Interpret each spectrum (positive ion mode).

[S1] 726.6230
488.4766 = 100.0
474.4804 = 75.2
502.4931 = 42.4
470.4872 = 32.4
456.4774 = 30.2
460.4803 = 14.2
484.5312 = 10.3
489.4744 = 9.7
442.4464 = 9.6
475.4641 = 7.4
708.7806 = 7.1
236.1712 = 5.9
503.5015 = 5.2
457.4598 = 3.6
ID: Ion formula C43H84NO7+; adduct and structure open. This scan alone may not settle the call. Eluted at 22.0 min.

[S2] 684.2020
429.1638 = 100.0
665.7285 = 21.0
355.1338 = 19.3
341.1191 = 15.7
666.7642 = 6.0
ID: Likely siloxane background ion. This scan alone may not settle the call. Estimated probability 0.93. Eluted at 22.0 min.

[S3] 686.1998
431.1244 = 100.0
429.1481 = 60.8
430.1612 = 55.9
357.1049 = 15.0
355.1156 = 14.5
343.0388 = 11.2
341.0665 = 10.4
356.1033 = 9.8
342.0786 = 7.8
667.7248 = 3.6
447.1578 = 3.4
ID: Likely siloxane background ion. This scan alone may not settle the call. Estimated probability 0.93. Eluted at 22.0 min.

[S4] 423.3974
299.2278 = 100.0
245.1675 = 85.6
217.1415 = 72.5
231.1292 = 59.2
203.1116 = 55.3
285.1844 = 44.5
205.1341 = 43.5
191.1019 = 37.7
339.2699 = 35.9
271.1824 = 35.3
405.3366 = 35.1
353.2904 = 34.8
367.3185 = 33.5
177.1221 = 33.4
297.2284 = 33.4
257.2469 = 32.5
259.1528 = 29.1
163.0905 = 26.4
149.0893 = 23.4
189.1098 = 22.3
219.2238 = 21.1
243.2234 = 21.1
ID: Tentative composition C31H51+. This scan alone may not settle the call. Much of the strong signal is not assigned to this ion. Eluted at 22.1 min.

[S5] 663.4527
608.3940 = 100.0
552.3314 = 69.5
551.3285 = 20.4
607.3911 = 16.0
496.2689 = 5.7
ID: Ion C42H64O4P+, likely [M+H]+ of C42H63O4P; structure open. Eluted at 22.1 min.

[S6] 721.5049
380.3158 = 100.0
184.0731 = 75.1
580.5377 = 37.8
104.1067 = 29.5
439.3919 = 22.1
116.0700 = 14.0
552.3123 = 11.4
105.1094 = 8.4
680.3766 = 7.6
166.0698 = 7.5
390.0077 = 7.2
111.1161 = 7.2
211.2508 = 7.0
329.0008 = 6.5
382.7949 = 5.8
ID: Fragments with one fitting formula: 116.0700 C5H10NO2+, 111.1161 C8H15+, 104.1067 C5H14NO+. Commonly read as 104.1067 (choline), though other structures fit. No formula scored well. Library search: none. Eluted at 22.1 min.

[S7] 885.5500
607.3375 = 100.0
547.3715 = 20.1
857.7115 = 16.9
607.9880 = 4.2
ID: [M+H]+ of C55H72N4O6; a weak lead is Pheophytin-b, C=Cc1c(C)c2cc3nc(c4c5[nH]c(cc6nc(cc1[nH]2)C(C=O)=C6CC)c(C)c5C(=O)C4C(=O)OC)C(CCC(=O)OCC=C(C)CCCC(C)CCCC(C)CCCC(C)C)C3C or something close to it. This scan alone may not settle the call. Estimated probability 0.61. Eluted at 22.1 min.
Peak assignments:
- 547.3715 = C31H51N2O6+
- 607.3375 = C40H47O5+
Ranked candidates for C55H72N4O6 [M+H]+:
- 61% Pheophytin-b, C=Cc1c(C)c2cc3nc(c4c5[nH]c(cc6nc(cc1[nH]2)C(C=O)=C6CC)c(C)c5C(=O)C4C(=O)OC)C(CCC(=O)OCC=C(C)CCCC(C)CCCC(C)CCCC(C)C)C3C
- 39% none of these

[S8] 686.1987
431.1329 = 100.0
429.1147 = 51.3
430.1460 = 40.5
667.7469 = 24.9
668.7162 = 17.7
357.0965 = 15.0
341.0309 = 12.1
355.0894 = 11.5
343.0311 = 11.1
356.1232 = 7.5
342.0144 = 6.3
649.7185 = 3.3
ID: Likely siloxane background ion. This scan alone may not settle the call. Estimated probability 0.93. Eluted at 22.2 min.

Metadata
Source given for the study: soil microbial community
Mass spectrometer: LTQ Orbitrap Velos Pro
Study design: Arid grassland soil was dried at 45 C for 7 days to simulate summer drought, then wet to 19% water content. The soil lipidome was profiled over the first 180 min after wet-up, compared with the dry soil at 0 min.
Time: 20 min after wet-up
Material: arid grassland soil
Method: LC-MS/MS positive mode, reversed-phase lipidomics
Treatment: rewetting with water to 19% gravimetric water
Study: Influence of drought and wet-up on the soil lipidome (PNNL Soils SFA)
Tags: soil lipidomics, drought, wet-up
